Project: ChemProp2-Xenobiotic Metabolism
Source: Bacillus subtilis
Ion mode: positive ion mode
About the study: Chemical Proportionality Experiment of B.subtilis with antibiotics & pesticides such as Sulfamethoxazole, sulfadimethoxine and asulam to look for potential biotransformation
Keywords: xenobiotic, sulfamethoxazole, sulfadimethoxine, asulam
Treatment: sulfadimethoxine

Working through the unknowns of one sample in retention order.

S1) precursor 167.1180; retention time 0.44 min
tall	125.082 / 167.118 [C9H15N2O+ (precursor)]
medium	68.050 [C4H6N+] / 70.066 [C4H8N+] / 84.081 [C5H10N+] / 111.067 / 125.071 [C6H9N2O+] / 139.087 [C7H11N2O+] / 139.123 [C8H15N2+]
short	55.055 [C4H7+] / 72.081 / 79.055 [C6H7+] / 82.066 [C5H8N+] / 84.045 [C4H6NO+] / 107.086 [C8H11+] / 109.065 [C7H9O+] / 110.097 [C7H12N+] / 116.906 / 121.101 / 139.076 / 139.112 / 150.091 [C9H12NO+]
-> Composition C9H15N2O+; not identified further.

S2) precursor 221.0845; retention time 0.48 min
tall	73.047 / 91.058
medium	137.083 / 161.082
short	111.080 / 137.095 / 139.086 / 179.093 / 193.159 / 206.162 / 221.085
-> Reads as metal adduct ion.

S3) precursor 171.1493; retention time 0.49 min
tall	72.045 [C3H6NO+] / 89.071 [C3H9N2O+] / 171.149 [C9H19N2O+ (precursor)]
medium	55.055 [C4H7+] / 83.086 [C6H11+]
short	69.070 / 72.081
-> Ion C9H19N2O+, likely [M+H]+ of C9H18N2O; structure open.
Ranked candidates for C9H18N2O [M+H]+: 3-Cyclohexyl-1,1-dimethylurea, CN(C)C(=O)NC1CCCCC1: 14%; not listed: 86%

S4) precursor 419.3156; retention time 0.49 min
tall	57.071 [C4H9+] / 71.086 [C5H11+] / 149.023 [C8H5O3+]
medium	85.102 [C6H13+] / 221.785
short	80.046
-> Ion C26H43O4+, likely [M+H]+ of C26H42O4; structure open.
Ranked candidates for C26H42O4 [M+H]+: Diisononyl phthalate, CC(C)CCCCCCOC(=O)c1ccccc1C(=O)OCCCCCCC(C)C: 30%; Bis(3,5,5-trimethylhexyl) phthalate, CC(CCOC(=O)c1ccccc1C(=O)OCCC(C)CC(C)(C)C)CC(C)(C)C: 5%; bis(2,4-dimethylheptyl) benzene-1,2-dicarboxylate, CCCC(C)CC(C)COC(=O)c1ccccc1C(=O)OCC(C)CC(C)CCC: 3%; not listed: 62%

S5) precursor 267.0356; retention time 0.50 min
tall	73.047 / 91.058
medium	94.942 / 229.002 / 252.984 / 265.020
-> Probably not a sample metabolite as such: iron adduct ion, FeC8H19O4S+. A better scan would help confirm this.

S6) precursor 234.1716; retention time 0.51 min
tall	137.082 [C6H9N4+] / 161.082 [C8H9N4+] / 227.022
medium	57.071 [C4H9+] / 95.061 [C5H7N2+] / 178.108 [C8H12N5+] / 179.093 / 211.028 / 234.170 [C12H20N5+ (precursor)]
short	65.012 / 68.050 [C4H6N+] / 69.045 [C3H5N2+] / 74.902 / 87.949 / 88.022 / 96.056 [C4H6N3+] / 98.097 [C6H12N+] / 120.056 [C6H6N3+] / 224.875
-> Ion C12H20N5+, likely [M+H]+ of C12H19N5; structure open.

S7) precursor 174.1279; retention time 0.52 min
tall	174.128 [C12H16N+ (precursor)]
medium	88.022 / 132.081 [C9H10N+]
short	71.061 / 86.955 / 118.066 [C8H8N+] / 144.081 [C10H10N+] / 145.088 [C10H11N+•] / 146.096 / 158.097 [C11H12N+] / 159.104 [C11H13N+•] / 167.056
-> [M+H]+ of C12H15N; best candidate, uncertain: 2,2,4-Trimethyl-1,2-dihydroquinoline, CC1=CC(C)(C)Nc2ccccc21.
Ranked candidates for C12H15N [M+H]+: 2,2,4-Trimethyl-1,2-dihydroquinoline, CC1=CC(C)(C)Nc2ccccc21: 66%; not listed: 34%

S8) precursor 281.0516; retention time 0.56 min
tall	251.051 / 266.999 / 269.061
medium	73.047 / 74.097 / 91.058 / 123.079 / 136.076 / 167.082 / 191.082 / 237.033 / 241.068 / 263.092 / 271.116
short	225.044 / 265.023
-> Reads as siloxane background ion. A better scan would help confirm this.

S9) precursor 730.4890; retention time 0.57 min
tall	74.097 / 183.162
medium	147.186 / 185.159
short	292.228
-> Tentative formulas, best first: C42H68NO9+ 0.54. If right, neutral C42H67NO9, [M+H]+. If C42H68NO9+: fragment formulas: 292.228 C18H30NO2+, 74.097 C4H12N+.

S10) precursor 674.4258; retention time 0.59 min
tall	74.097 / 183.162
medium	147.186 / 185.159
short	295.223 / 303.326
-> Small ions: 74.097 C4H12N+. Tentative formulas, best first: C38H60NO9+ 0.13.

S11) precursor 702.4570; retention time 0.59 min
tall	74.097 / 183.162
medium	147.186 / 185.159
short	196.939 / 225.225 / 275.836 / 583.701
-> Small ions: 74.097 C4H12N+. Tentative formulas, best first: C40H64NO9+ 0.26.

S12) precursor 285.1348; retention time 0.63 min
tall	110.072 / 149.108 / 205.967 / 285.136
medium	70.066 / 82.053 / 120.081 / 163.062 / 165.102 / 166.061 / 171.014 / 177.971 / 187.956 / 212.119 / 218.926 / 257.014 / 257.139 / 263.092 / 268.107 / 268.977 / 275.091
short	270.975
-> Small ions: 165.102 C9H13N2O+, 149.108 C9H13N2+, 120.081 C8H10N+, 110.072 C5H8N3+, 70.066 C4H8N+. Commonly read as 120.081 (phenylalanine immonium), 110.072 (histidine immonium), though other structures fit.

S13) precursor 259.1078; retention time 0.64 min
tall	146.060 [C9H8NO+]
medium	70.066 [C4H8N+] / 86.061 [C4H8NO+] / 134.060 [C8H8NO+] / 162.055 [C9H8NO2+] / 213.102 [C13H13N2O+] / 231.113 [C13H15N2O2+] / 241.097 [C14H13N2O2+] / 259.108 [C14H15N2O3+ (precursor)]
short	107.050 [C7H7O+] / 125.071 [C6H9N2O+] / 137.071
-> Ion C14H15N2O3+, likely [M+H]+ of C14H14N2O3; structure open.
Ranked candidates for C14H14N2O3 [M+H]+: O=C1NC(=Cc2ccc(O)cc2)C(=O)N2CCCC12 (in silico): 13%; O=C1C(=Cc2ccccc2)NC(=O)C2(O)CCCN12: 3%; not listed: 84%

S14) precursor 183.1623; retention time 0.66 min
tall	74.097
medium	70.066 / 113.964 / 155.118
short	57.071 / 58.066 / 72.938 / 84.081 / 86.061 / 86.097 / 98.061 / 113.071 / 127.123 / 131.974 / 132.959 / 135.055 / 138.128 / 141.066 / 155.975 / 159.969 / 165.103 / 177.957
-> Small ions: 127.123 C7H15N2+, 74.097 C4H12N+.

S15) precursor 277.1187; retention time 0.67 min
tall	70.066 [C4H8N+]
medium	68.050 [C4H6N+] / 107.050 [C7H7O+] / 125.071 [C6H9N2O+] / 136.076 [C8H10NO+] / 231.112 [C13H15N2O2+] / 277.122 [C14H17N2O4+ (precursor)]
short	84.960 / 86.060 [C4H8NO+] / 115.087 [C5H11N2O+] / 152.070 [C8H10NO2+] / 152.082 / 171.076 / 203.118 / 222.183 / 232.097 [C13H14NO3+] / 235.119 / 259.109 [C14H15N2O3+]
-> Ion C14H17N2O4+, likely [M+H]+ of C14H16N2O4; structure open.
